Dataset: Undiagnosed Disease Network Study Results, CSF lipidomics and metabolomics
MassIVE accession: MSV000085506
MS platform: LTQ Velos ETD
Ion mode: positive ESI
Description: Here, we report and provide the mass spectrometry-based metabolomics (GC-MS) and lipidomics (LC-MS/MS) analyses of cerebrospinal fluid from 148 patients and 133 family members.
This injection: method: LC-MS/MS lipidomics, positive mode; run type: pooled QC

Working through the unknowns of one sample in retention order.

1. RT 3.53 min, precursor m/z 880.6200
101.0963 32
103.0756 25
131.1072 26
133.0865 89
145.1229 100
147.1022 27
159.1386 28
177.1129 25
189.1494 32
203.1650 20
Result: Fragments with one fitting formula: 159.1386 C9H19O2+, 147.1022 C7H15O3+, 145.1229 C8H17O2+, 133.0865 C6H13O3+, 131.1072 C7H15O2+, 103.0756 C5H11O2+, 101.0963 C6H13O+.

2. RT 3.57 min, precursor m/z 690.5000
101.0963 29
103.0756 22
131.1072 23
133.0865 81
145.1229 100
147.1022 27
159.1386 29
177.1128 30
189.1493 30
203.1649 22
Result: Candidate ion formulas, none certain: C37H74NO6P2+ (score 0.69, explains 100%). Assuming C37H74NO6P2+: fragment formulas: 203.1649 C11H23O3+, 189.1493 C10H21O3+, 159.1386 C9H19O2+, 147.1022 C7H15O3+, 145.1229 C8H17O2+, 131.1072 C7H15O2+, 103.0756 C5H11O2+, 101.0963 C6H13O+.

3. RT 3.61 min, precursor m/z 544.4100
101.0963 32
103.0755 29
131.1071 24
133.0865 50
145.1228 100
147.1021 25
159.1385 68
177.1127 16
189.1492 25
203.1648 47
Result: Fragments with one fitting formula: 159.1385 C9H19O2+, 147.1021 C7H15O3+, 145.1228 C8H17O2+, 133.0865 C6H13O3+, 131.1071 C7H15O2+, 103.0755 C5H11O2+, 101.0963 C6H13O+.

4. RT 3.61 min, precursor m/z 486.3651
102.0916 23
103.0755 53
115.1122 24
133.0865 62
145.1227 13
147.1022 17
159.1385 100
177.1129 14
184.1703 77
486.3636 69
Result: Fragments with one fitting formula: 159.1385 C9H19O2+, 147.1022 C7H15O3+, 145.1227 C8H17O2+, 133.0865 C6H13O3+, 115.1122 C7H15O+, 103.0755 C5H11O2+, 102.0916 C5H12NO+.

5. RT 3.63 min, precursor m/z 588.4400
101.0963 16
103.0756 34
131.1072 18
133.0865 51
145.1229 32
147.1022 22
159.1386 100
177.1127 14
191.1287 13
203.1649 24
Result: Candidate ion formulas, none certain: C32H63NO6P+ (score 0.52, explains 96%); C34H58N3O5+ (score 0.13, explains 96%). Assuming C32H63NO6P+: fragments: 203.1649 C11H23O3+, 159.1386 C9H19O2+, 147.1022 C7H15O3+, 145.1229 C8H17O2+, 131.1072 C7H15O2+, 103.0756 C5H11O2+, 101.0963 C6H13O+.

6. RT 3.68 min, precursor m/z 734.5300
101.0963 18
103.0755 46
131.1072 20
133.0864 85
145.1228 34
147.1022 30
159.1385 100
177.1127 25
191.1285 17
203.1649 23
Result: Fragments with one fitting formula: 159.1385 C9H19O2+, 147.1022 C7H15O3+, 145.1228 C8H17O2+, 133.0864 C6H13O3+, 131.1072 C7H15O2+, 103.0755 C5H11O2+, 101.0963 C6H13O+.

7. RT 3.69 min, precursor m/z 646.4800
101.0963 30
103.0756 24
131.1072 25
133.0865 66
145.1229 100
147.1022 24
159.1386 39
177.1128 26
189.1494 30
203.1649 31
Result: Candidate ion formulas, none certain: C37H64N3O6+ (score 0.37, explains 100%). Fragments with one fitting formula: 159.1386 C9H19O2+, 147.1022 C7H15O3+, 145.1229 C8H17O2+, 133.0865 C6H13O3+, 131.1072 C7H15O2+, 103.0756 C5H11O2+, 101.0963 C6H13O+.

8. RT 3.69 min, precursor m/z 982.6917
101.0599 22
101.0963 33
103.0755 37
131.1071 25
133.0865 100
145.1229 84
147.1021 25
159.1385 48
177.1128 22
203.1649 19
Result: Fragments with one fitting formula: 159.1385 C9H19O2+, 147.1021 C7H15O3+, 145.1229 C8H17O2+, 133.0865 C6H13O3+, 131.1071 C7H15O2+, 103.0755 C5H11O2+, 101.0963 C6H13O+, 101.0599 C5H9O2+.

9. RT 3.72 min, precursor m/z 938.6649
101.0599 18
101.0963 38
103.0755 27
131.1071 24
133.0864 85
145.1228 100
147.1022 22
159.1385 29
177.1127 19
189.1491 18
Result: Fragments with one fitting formula: 159.1385 C9H19O2+, 147.1022 C7H15O3+, 145.1228 C8H17O2+, 133.0864 C6H13O3+, 131.1071 C7H15O2+, 103.0755 C5H11O2+, 101.0963 C6H13O+, 101.0599 C5H9O2+.

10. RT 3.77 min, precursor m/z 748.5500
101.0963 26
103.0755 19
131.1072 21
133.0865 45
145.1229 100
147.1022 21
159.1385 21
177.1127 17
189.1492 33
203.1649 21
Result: Candidate ion formulas, none certain: C40H79NO9P+ (score 0.85, explains 98%). If right, neutral C40H78NO9P, [M+H]+. Assuming C40H79NO9P+: fragments: 203.1649 C11H23O3+, 189.1492 C10H21O3+, 159.1385 C9H19O2+, 147.1022 C7H15O3+, 145.1229 C8H17O2+, 131.1072 C7H15O2+, 103.0755 C5H11O2+, 101.0963 C6H13O+.

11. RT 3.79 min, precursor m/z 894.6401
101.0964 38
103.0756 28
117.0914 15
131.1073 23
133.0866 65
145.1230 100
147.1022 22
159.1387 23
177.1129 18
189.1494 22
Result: Fragments with one fitting formula: 159.1387 C9H19O2+, 147.1022 C7H15O3+, 145.1230 C8H17O2+, 133.0866 C6H13O3+, 131.1073 C7H15O2+, 117.0914 C6H13O2+, 103.0756 C5H11O2+, 101.0964 C6H13O+.

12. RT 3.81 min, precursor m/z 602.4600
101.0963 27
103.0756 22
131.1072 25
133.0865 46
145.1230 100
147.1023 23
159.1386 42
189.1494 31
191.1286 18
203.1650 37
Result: Fragments with one fitting formula: 159.1386 C9H19O2+, 147.1023 C7H15O3+, 145.1230 C8H17O2+, 133.0865 C6H13O3+, 131.1072 C7H15O2+, 103.0756 C5H11O2+, 101.0963 C6H13O+.

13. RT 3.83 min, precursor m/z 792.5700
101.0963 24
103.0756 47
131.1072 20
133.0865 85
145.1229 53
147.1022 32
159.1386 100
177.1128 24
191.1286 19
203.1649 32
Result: Fragments with one fitting formula: 159.1386 C9H19O2+, 147.1022 C7H15O3+, 145.1229 C8H17O2+, 133.0865 C6H13O3+, 131.1072 C7H15O2+, 103.0756 C5H11O2+, 101.0963 C6H13O+.

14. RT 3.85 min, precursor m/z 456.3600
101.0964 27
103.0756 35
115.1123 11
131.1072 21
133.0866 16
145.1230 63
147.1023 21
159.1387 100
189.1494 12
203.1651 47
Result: Fragments with one fitting formula: 159.1387 C9H19O2+, 147.1023 C7H15O3+, 145.1230 C8H17O2+, 133.0866 C6H13O3+, 131.1072 C7H15O2+, 115.1123 C7H15O+, 103.0756 C5H11O2+, 101.0964 C6H13O+.

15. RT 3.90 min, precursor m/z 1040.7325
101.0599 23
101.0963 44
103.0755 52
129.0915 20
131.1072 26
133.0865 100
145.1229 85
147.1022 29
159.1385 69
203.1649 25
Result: Fragments with one fitting formula: 159.1385 C9H19O2+, 147.1022 C7H15O3+, 145.1229 C8H17O2+, 133.0865 C6H13O3+, 131.1072 C7H15O2+, 129.0915 C7H13O2+, 103.0755 C5H11O2+, 101.0963 C6H13O+, 101.0599 C5H9O2+.

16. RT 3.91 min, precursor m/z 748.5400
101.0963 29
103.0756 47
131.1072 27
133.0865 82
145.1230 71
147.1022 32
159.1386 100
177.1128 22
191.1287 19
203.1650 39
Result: Likely formula C36H74O14 ([M+NH4]+, ion C36H78NO14+).
Assigned peaks: m/z 101.0963 C6H13O+ | m/z 103.0756 C5H11O2+ | m/z 131.1072 C7H15O2+ | m/z 133.0865 C6H13O3+ | m/z 145.1230 C8H17O2+ | m/z 147.1022 C7H15O3+ | m/z 159.1386 C9H19O2+ | m/z 177.1128 C8H17O4+ | m/z 191.1287 C9H19O4+ | m/z 203.1650 C11H23O3+

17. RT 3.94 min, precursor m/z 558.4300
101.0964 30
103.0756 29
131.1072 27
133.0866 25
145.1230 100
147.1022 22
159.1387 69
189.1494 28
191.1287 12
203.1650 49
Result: Candidate ion formulas, none certain: C31H61NO5P+ (score 0.28, explains 100%). Fragments with one fitting formula: 159.1387 C9H19O2+, 147.1022 C7H15O3+, 145.1230 C8H17O2+, 133.0866 C6H13O3+, 131.1072 C7H15O2+, 103.0756 C5H11O2+, 101.0964 C6H13O+.

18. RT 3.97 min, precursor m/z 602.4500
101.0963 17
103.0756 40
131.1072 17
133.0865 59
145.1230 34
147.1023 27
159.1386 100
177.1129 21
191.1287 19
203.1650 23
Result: Likely formula C29H60O11 ([M+NH4]+, ion C29H64NO11+). Likely class: Organooxygen compounds.
Assigned peaks: m/z 101.0963 C6H13O+ | m/z 103.0756 C5H11O2+ | m/z 131.1072 C7H15O2+ | m/z 133.0865 C6H13O3+ | m/z 145.1230 C8H17O2+ | m/z 147.1023 C7H15O3+ | m/z 159.1386 C9H19O2+ | m/z 177.1129 C8H17O4+ | m/z 191.1287 C9H19O4+ | m/z 203.1650 C11H23O3+

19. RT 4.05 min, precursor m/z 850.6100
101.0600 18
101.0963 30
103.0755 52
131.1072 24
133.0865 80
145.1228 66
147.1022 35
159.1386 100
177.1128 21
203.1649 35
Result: Fragments with one fitting formula: 159.1386 C9H19O2+, 147.1022 C7H15O3+, 145.1228 C8H17O2+, 133.0865 C6H13O3+, 131.1072 C7H15O2+, 103.0755 C5H11O2+, 101.0963 C6H13O+, 101.0600 C5H9O2+.

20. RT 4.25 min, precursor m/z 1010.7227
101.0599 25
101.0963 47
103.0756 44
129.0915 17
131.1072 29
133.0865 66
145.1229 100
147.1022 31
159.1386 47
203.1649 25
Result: Fragments with one fitting formula: 159.1386 C9H19O2+, 147.1022 C7H15O3+, 145.1229 C8H17O2+, 133.0865 C6H13O3+, 131.1072 C7H15O2+, 129.0915 C7H13O2+, 103.0756 C5H11O2+, 101.0963 C6H13O+, 101.0599 C5H9O2+.

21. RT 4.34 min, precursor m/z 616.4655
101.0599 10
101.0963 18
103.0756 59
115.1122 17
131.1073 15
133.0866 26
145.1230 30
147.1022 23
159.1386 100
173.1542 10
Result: Fragments with one fitting formula: 173.1542 C10H21O2+, 159.1386 C9H19O2+, 147.1022 C7H15O3+, 145.1230 C8H17O2+, 133.0866 C6H13O3+, 131.1073 C7H15O2+, 115.1122 C7H15O+, 103.0756 C5H11O2+, 101.0963 C6H13O+, 101.0599 C5H9O2+.

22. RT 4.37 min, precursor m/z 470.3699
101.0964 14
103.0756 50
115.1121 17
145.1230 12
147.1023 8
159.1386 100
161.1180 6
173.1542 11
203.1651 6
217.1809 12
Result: Likely formula C23H48O8 ([M+NH4]+, ion C23H52NO8+). Likely class: Organooxygen compounds.
Assigned peaks: m/z 101.0964 C6H13O+ | m/z 103.0756 C5H11O2+ | m/z 115.1121 C7H15O+ | m/z 145.1230 C8H17O2+ | m/z 147.1023 C7H15O3+ | m/z 159.1386 C9H19O2+ | m/z 161.1180 C8H17O3+ | m/z 173.1542 C10H21O2+ | m/z 203.1651 C11H23O3+ | m/z 217.1809 C12H25O3+

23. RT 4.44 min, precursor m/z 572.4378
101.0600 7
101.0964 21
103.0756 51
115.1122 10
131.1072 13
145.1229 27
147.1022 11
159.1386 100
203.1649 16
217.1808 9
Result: Likely formula C28H58O10 ([M+NH4]+, ion C28H62NO10+). Likely class: Organooxygen compounds.
Assigned peaks: m/z 101.0600 C5H9O2+ | m/z 101.0964 C6H13O+ | m/z 103.0756 C5H11O2+ | m/z 115.1122 C7H15O+ | m/z 131.1072 C7H15O2+ | m/z 145.1229 C8H17O2+ | m/z 147.1022 C7H15O3+ | m/z 159.1386 C9H19O2+ | m/z 203.1649 C11H23O3+ | m/z 217.1808 C12H25O3+

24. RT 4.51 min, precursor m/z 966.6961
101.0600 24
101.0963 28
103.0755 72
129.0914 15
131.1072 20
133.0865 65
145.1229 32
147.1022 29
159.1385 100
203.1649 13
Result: Fragments with one fitting formula: 159.1385 C9H19O2+, 147.1022 C7H15O3+, 145.1229 C8H17O2+, 133.0865 C6H13O3+, 131.1072 C7H15O2+, 129.0914 C7H13O2+, 103.0755 C5H11O2+, 101.0963 C6H13O+, 101.0600 C5H9O2+.

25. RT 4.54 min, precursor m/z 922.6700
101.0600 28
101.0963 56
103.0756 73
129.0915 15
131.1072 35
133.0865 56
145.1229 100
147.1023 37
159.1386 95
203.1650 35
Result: Tentative composition C45H96NO17+.
Assigned peaks: m/z 101.0600 C5H9O2+ | m/z 101.0963 C6H13O+ | m/z 103.0756 C5H11O2+ | m/z 129.0915 C7H13O2+ | m/z 131.1072 C7H15O2+ | m/z 133.0865 C6H13O3+ | m/z 145.1229 C8H17O2+ | m/z 147.1023 C7H15O3+ | m/z 159.1386 C9H19O2+ | m/z 203.1650 C11H23O3+

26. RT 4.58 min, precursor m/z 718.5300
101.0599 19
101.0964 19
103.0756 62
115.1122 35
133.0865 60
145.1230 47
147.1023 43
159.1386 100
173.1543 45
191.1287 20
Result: Tentatively CCCCCCCCCCCOCCOCCOCCOCCOCCOCCOCCOCCOCCOCCOCCOCCO or a related isomer (C35H72O13, [M+NH4]+).
Assigned peaks: m/z 101.0599 C5H9O2+ | m/z 101.0964 C6H13O+ | m/z 103.0756 C5H11O2+ | m/z 115.1122 C7H15O+ | m/z 133.0865 C6H13O3+ | m/z 145.1230 C8H17O2+ | m/z 147.1023 C7H15O3+ | m/z 159.1386 C9H19O2+ | m/z 173.1543 C10H21O2+ | m/z 191.1287 C9H19O4+

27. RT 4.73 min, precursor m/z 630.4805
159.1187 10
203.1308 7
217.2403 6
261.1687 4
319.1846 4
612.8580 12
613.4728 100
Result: The ion is C31H68NO11+. A better scan would help confirm this.

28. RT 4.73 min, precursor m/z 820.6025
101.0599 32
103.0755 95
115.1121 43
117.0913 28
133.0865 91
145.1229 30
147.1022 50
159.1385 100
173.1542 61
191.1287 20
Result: Fragments with one fitting formula: 173.1542 C10H21O2+, 159.1385 C9H19O2+, 147.1022 C7H15O3+, 145.1229 C8H17O2+, 133.0865 C6H13O3+, 117.0913 C6H13O2+, 115.1121 C7H15O+, 103.0755 C5H11O2+, 101.0599 C5H9O2+.

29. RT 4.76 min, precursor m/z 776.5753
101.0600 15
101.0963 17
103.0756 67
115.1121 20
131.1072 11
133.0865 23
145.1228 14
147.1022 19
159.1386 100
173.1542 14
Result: Fragments with one fitting formula: 173.1542 C10H21O2+, 159.1386 C9H19O2+, 147.1022 C7H15O3+, 145.1228 C8H17O2+, 133.0865 C6H13O3+, 131.1072 C7H15O2+, 115.1121 C7H15O+, 103.0756 C5H11O2+, 101.0963 C6H13O+, 101.0600 C5H9O2+.

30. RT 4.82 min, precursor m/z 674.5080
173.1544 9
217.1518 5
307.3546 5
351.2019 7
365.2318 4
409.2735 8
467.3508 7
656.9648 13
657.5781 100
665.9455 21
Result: Tentative composition C33H72NO12+. A better scan would help confirm this. Some main peaks are unassigned, so the spectrum may be mixed.

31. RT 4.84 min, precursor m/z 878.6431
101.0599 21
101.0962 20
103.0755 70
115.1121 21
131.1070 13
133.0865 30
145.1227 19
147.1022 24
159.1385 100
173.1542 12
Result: Fragments with one fitting formula: 173.1542 C10H21O2+, 159.1385 C9H19O2+, 147.1022 C7H15O3+, 145.1227 C8H17O2+, 133.0865 C6H13O3+, 131.1070 C7H15O2+, 115.1121 C7H15O+, 103.0755 C5H11O2+, 101.0962 C6H13O+, 101.0599 C5H9O2+.

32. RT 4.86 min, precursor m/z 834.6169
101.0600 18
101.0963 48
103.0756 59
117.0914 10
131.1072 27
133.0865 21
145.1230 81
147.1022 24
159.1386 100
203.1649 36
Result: Fragments with one fitting formula: 159.1386 C9H19O2+, 147.1022 C7H15O3+, 145.1230 C8H17O2+, 133.0865 C6H13O3+, 131.1072 C7H15O2+, 117.0914 C6H13O2+, 103.0756 C5H11O2+, 101.0963 C6H13O+, 101.0600 C5H9O2+.

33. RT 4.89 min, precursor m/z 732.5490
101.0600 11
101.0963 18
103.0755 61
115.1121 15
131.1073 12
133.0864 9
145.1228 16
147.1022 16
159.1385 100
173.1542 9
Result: Tentative composition C36H78NO13+. Likely class: Organooxygen compounds.
Assigned peaks: m/z 101.0600 C5H9O2+ | m/z 101.0963 C6H13O+ | m/z 103.0755 C5H11O2+ | m/z 115.1121 C7H15O+ | m/z 131.1073 C7H15O2+ | m/z 133.0864 C6H13O3+ | m/z 145.1228 C8H17O2+ | m/z 147.1022 C7H15O3+ | m/z 159.1385 C9H19O2+ | m/z 173.1542 C10H21O2+

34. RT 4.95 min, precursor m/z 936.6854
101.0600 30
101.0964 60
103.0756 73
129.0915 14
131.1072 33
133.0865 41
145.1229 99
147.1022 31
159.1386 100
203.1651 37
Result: Fragments with one fitting formula: 159.1386 C9H19O2+, 147.1022 C7H15O3+, 145.1229 C8H17O2+, 133.0865 C6H13O3+, 131.1072 C7H15O2+, 129.0915 C7H13O2+, 103.0756 C5H11O2+, 101.0964 C6H13O+, 101.0600 C5H9O2+.
